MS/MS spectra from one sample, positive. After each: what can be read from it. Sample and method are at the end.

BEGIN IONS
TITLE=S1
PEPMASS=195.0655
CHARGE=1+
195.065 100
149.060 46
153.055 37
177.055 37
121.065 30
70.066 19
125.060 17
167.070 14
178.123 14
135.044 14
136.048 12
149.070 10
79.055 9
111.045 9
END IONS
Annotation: Neutral losses: H2O to 177.055, C2H2O to 153.055, CH2O2 to 149.060, C2H2O3 to 121.065. By mass alone: 153.055 C8H9O3+, 125.060 C7H9O2+, 121.065 C8H9O+, 111.045 C6H7O2+, 79.055 C6H7+. Eluted at 69 s.

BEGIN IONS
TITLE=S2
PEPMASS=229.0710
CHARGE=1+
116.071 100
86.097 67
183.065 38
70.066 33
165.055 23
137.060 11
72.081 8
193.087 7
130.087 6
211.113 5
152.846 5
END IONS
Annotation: Neutral losses: CH2O2 to 183.065, CH2O2 + H2O to 165.055. By mass alone: 70.066 C4H8N+. Eluted at 71 s.

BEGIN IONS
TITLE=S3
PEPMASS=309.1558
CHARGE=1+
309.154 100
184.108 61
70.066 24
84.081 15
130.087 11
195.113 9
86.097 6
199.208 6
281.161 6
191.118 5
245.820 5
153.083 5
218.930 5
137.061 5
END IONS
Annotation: Tentative formulas, best first: C14H21N4O4+ (70% of fragment height). If right, neutral C14H20N4O4, [M+H]+. If C14H21N4O4+: fragments: 281.161 C13H21N4O3+, 195.113 C10H15N2O2+, 191.118 C11H15N2O+, 184.108 C8H14N3O2+, 130.087 C6H12NO2+, 86.097 C5H12N+, 84.081 C5H10N+, 70.066 C4H8N+. Eluted at 74 s.

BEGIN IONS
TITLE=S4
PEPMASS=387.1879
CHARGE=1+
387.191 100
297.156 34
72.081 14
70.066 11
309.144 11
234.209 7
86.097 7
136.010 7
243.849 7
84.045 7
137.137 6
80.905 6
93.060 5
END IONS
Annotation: By mass alone: 86.097 C5H12N+, 84.045 C4H6NO+, 72.081 C4H10N+. Eluted at 75 s.

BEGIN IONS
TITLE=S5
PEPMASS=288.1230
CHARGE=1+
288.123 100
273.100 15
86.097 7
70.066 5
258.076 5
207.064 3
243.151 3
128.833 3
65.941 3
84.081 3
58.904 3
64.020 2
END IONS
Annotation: Best ion formula, uncertain: C16H18NO4+. Confidence 0.86. Eluted at 76 s.
Annotated peaks: 70.066 C4H8N+; 84.081 C5H10N+; 86.097 C5H12N+; 258.076 C14H12NO4+ loss of C2H6; 273.100 C15H15NO4+•; 288.123 C16H18NO4+ (precursor)

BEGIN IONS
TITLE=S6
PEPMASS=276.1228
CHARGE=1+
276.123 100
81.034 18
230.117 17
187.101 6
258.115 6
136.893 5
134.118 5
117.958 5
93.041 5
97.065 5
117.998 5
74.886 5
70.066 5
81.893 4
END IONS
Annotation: Likely formula C15H17NO4 ([M+H]+, ion C15H18NO4+). Eluted at 80 s.

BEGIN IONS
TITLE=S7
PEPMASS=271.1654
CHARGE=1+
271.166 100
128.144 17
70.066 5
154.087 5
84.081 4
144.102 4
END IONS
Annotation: Tentative formulas, best first: C13H23N2O4+ (84% of fragment height). If right, neutral C13H22N2O4, [M+H]+. If C13H23N2O4+: assigned ions: 154.087 C8H12NO2+, 144.102 C7H14NO2+, 128.144 C8H18N+, 84.081 C5H10N+, 70.066 C4H8N+. Eluted at 81 s.

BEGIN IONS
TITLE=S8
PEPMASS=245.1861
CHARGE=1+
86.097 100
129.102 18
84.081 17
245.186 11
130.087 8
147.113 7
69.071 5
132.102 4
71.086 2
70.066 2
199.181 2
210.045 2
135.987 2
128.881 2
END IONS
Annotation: [M+H]+ of C12H24N2O3; a weak lead is Leucylleucine, CC(C)CC(N)C(=O)NC(CC(C)C)C(=O)O or something close to it. Likely class: Carboxylic acids and derivatives. Confidence 0.69. Eluted at 85 s.
Structure candidates for C12H24N2O3 [M+H]+, most likely first: 0.12 Leucylleucine, CC(C)CC(N)C(=O)NC(CC(C)C)C(=O)O; 0.06 Isoleucylisoleucine, CCC(C)C(N)C(=O)NC(C(=O)O)C(C)CC; 0.06 H-Leu-Ile-OH, CCC(C)C(NC(=O)C(N)CC(C)C)C(=O)O; 0.03 H-Ile-Leu-OH, CCC(C)C(N)C(=O)NC(CC(C)C)C(=O)O; 0.73 other
Annotated peaks: 69.071 C5H9+ loss of C7H16N2O3; 84.081 C5H10N+ loss of C7H15NO3; 86.097 C5H12N+ loss of C7H13NO3; 129.102 C6H13N2O+ loss of C6H12O2; 130.087 C6H12NO2+ loss of C6H13NO; 147.113 C6H15N2O2+ loss of C6H10O; 245.186 C12H25N2O3+ (precursor)

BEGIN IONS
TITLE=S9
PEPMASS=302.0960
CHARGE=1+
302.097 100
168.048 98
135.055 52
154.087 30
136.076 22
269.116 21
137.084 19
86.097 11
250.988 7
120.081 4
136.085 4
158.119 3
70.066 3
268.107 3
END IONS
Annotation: Tentatively Cc1c[nH]c(CSc2nc3ccc(O)cc3[nH]2)c(C)c1=O (C15H15N3O2S, [M+H]+). Likely class: Benzimidazoles. Confidence 0.56. Eluted at 88 s.
Structure candidates for C15H15N3O2S [M+H]+, most likely first: 0.56 Cc1c[nH]c(CSc2nc3ccc(O)cc3[nH]2)c(C)c1=O; 0.04 COc1ccnc(CSc2nc3c(O)cccc3[nH]2)c1C (in silico); 0.40 other
Annotated peaks: 120.081 C8H10N+ loss of C7H6N2O2S; 135.055 C7H7N2O+ loss of C8H9NOS; 136.076 C8H10NO+ loss of C7H6N2OS; 137.084 C8H11NO+•; 154.087 C8H12NO2+ loss of C7H4N2S; 168.048 C8H10NOS+ loss of C7H6N2O; 269.116 C15H15N3O2+•; 302.097 C15H16N3O2S+ (precursor)

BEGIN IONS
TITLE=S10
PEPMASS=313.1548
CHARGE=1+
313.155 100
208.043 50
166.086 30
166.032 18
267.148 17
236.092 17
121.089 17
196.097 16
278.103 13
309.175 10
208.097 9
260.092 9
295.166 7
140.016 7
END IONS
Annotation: Best ion formula, uncertain: C18H21N2O3+. Eluted at 89 s.

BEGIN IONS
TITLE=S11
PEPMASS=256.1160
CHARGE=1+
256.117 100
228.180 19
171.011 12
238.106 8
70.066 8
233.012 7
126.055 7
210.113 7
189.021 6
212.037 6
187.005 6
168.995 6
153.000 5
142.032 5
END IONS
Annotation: Ion formula C10H19NNaO5+; adduct and structure open. This ion alone may not settle the call. Eluted at 90 s.

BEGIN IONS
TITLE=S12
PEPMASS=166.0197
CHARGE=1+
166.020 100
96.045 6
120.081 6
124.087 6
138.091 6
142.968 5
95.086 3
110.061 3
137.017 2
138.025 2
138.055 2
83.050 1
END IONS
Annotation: Neutral losses: CO to 138.025. Eluted at 92 s.

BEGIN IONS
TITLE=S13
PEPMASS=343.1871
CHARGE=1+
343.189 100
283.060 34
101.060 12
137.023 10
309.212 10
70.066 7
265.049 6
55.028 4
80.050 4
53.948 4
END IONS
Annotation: By mass alone: 101.060 C5H9O2+, 80.050 C5H6N+, 70.066 C4H8N+. Eluted at 111 s.

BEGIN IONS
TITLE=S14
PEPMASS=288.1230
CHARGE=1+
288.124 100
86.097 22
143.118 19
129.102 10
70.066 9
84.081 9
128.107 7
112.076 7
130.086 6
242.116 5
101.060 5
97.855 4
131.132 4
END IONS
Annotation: Best ion formula, uncertain: C16H18NO4+. The call may need more than this one scan. Confidence 0.72. Eluted at 117 s.
Annotated peaks: 70.066 C4H8N+; 84.081 C5H10N+; 86.097 C5H12N+; 101.060 C5H9O2+ loss of C11H9NO2; 112.076 C6H10NO+ loss of C10H8O3; 130.086 C6H12NO2+ loss of C10H6O2; 288.124 C16H18NO4+ (precursor)

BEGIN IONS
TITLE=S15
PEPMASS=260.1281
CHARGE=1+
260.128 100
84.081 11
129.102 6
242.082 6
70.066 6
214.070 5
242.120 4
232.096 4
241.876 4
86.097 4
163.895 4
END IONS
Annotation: Best ion formula, uncertain: C15H18NO3+. Eluted at 117 s.

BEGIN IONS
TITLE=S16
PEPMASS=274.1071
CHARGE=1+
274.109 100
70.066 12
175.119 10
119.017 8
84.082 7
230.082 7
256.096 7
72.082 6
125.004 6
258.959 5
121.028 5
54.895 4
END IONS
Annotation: Best ion formula, uncertain: C15H16NO4+. This scan alone may not settle the call. Eluted at 117 s.

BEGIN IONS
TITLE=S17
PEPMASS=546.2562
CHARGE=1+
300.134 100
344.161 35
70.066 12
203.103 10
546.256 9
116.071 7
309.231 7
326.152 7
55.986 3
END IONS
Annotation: By mass alone: 116.071 C5H10NO2+, 70.066 C4H8N+. Eluted at 118 s.

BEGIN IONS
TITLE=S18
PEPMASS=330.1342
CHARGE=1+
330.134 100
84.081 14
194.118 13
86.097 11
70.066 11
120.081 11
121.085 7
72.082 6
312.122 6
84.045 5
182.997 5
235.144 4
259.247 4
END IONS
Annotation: Best ion formula, uncertain: C18H20NO5+. Confidence 0.51. Eluted at 119 s.
Annotated peaks: 70.066 C4H8N+; 72.082 C4H10N+; 84.045 C4H6NO+; 84.081 C5H10N+; 86.097 C5H12N+; 120.081 C8H10N+; 194.118 C11H16NO2+ loss of C7H4O3; 330.134 C18H20NO5+ (precursor)

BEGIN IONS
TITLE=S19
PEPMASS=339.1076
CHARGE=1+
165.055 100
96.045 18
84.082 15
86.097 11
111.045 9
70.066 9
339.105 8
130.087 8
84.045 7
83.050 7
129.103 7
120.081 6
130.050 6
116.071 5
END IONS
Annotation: By mass alone: 130.087 C6H12NO2+, 130.050 C5H8NO3+, 129.103 C6H13N2O+, 120.081 C8H10N+, 111.045 C6H7O2+, 96.045 C5H6NO+, 84.082 C5H10N+, 84.045 C4H6NO+, 83.050 C5H7O+, 70.066 C4H8N+. Eluted at 120 s.

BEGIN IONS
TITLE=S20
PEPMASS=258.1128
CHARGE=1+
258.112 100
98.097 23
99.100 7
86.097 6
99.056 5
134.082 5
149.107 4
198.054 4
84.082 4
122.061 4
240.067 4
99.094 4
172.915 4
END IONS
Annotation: By mass alone: 134.082 C5H12NO3+, 122.061 C7H8NO+, 99.056 C4H7N2O+, 86.097 C5H12N+, 84.082 C5H10N+. Eluted at 120 s.

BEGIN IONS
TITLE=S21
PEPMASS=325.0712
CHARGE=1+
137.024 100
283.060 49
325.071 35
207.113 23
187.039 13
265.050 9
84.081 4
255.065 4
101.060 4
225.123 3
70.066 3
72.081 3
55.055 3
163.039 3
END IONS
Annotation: Best ion formula, uncertain: C18H13O6+. This ion alone may not settle the call. Confidence 0.81. Eluted at 121 s.
Annotated peaks: 137.024 C7H5O3+ loss of C11H8O3; 187.039 C11H7O3+ loss of C7H6O3; 255.065 C15H11O4+ loss of C3H2O2; 265.050 C16H9O4+ loss of C2H4O2; 283.060 C16H11O5+ loss of C2H2O; 325.071 C18H13O6+ (precursor)

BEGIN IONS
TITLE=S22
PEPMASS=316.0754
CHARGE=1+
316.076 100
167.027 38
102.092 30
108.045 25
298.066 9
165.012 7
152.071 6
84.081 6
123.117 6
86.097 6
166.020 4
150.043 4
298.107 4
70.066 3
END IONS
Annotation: Likely formula C15H13N3O3S ([M+H]+, ion C15H14N3O3S+). Confidence 0.82. Eluted at 121 s.
Annotated peaks: 70.066 C4H8N+; 108.045 C6H6NO+; 152.071 C8H10NO2+ loss of C7H4N2OS; 165.012 C7H5N2OS+ loss of C8H9NO2; 167.027 C7H7N2OS+ loss of C8H7NO2; 298.066 C15H12N3O2S+ loss of H2O; 316.076 C15H14N3O3S+ (precursor)

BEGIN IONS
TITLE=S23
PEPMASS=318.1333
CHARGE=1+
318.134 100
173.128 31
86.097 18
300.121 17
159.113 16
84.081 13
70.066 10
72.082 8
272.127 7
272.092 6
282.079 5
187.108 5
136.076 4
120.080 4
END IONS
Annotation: Best ion formula, uncertain: C17H20NO5+. The call may need more than this one scan. Eluted at 123 s.

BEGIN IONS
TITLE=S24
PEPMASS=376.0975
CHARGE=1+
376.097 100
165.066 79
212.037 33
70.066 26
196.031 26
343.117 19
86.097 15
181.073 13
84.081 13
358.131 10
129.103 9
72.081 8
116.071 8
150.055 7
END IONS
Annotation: Best ion formula, uncertain: C17H18N3O5S+. Confidence 0.55. Eluted at 124 s.
Annotated peaks: 70.066 C4H8N+; 72.081 C4H10N+; 84.081 C5H10N+; 86.097 C5H12N+; 116.071 C5H10NO2+; 150.055 C8H8NO2+; 165.066 C8H9N2O2+; 181.073 C9H11NO3+•; 343.117 C17H17N3O5+•; 376.097 C17H18N3O5S+ (precursor)

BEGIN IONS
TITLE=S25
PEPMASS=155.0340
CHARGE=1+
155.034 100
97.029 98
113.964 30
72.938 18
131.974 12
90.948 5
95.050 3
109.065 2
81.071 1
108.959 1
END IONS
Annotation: Best ion formula, uncertain: C7H7O4+. Confidence 0.70. Eluted at 125 s.
Structure candidates for C7H6O4 [M+H]+, most likely first: 0.14 1,3-benzodioxole-5,6-diol, Oc1cc2c(cc1O)OCO2; 0.13 1,3-benzodioxole-4,6-diol, Oc1cc(O)c2c(c1)OCO2; 0.05 1,3-benzodioxole-4,5-diol, Oc1ccc2c(c1O)OCO2; 0.03 1,3-benzodioxole-4,7-diol, Oc1ccc(O)c2c1OCO2; 0.03 3-prop-2-ynyl-1,4-dioxane-2,6-dione, C#CCC1OCC(=O)OC1=O; 0.62 other
Annotated peaks: 97.029 C5H5O2+ loss of C2H2O2; 155.034 C7H7O4+ (precursor)

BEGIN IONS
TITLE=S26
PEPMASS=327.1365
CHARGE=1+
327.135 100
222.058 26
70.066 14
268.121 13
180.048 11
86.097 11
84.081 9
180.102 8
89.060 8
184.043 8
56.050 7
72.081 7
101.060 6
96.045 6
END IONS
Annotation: By mass alone: 101.060 C5H9O2+, 96.045 C5H6NO+, 89.060 C4H9O2+, 86.097 C5H12N+, 84.081 C5H10N+, 72.081 C4H10N+, 70.066 C4H8N+, 56.050 C3H6N+. Eluted at 128 s.

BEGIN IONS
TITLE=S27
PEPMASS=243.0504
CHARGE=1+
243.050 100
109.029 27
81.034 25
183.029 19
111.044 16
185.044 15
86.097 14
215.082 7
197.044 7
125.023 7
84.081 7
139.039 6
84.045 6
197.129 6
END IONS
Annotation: Neutral losses: CH2O2 to 197.044, C2H4O2 to 183.029. By mass alone: 125.023 C6H5O3+, 111.044 C6H7O2+, 109.029 C6H5O2+, 84.045 C4H6NO+, 81.034 C5H5O+. Eluted at 128 s.

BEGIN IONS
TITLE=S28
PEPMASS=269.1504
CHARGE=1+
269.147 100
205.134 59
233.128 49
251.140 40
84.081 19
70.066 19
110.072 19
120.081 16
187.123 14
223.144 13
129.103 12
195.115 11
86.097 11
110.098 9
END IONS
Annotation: Tentative formulas, best first: C13H21N2O4+ (72% of fragment height). If right, neutral C13H20N2O4, [M+H]+. If C13H21N2O4+: fragments: 251.140 C13H19N2O3+, 233.128 C13H17N2O2+, 223.144 C12H19N2O2+, 205.134 C12H17N2O+, 187.123 C12H15N2+, 129.103 C6H13N2O+, 120.081 C8H10N+, 110.098 C7H12N+, 86.097 C5H12N+, 84.081 C5H10N+, 70.066 C4H8N+. Neutral losses: H2O to 251.140, CH2O2 + H2O to 205.134. Eluted at 128 s.

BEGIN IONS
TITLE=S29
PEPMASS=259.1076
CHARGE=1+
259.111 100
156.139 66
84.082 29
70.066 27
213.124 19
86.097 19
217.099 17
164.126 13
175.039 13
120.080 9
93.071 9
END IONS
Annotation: Neutral losses: C2H2O to 217.099. By mass alone: 120.080 C8H10N+, 86.097 C5H12N+, 84.082 C5H10N+, 70.066 C4H8N+. Eluted at 129 s.

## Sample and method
Species: Homo sapiens
MS platform: Q Exactive
Treatment: anti-inflammatory diet
Extract: methanol-water (1:1)
Clinical group: rheumatoid arthritis
Time: visit T1
Method: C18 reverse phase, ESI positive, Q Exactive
Material: feces
Study: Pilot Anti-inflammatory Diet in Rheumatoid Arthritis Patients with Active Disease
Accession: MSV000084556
